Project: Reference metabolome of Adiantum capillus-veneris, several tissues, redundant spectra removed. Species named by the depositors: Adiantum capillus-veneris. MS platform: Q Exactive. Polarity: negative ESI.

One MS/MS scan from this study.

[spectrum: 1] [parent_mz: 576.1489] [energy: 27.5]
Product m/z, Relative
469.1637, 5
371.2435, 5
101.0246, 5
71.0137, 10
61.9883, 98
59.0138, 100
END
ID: Small ions: 71.0137 C3H3O2-, 59.0138 C2H3O2-. No formula scored well. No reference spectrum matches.
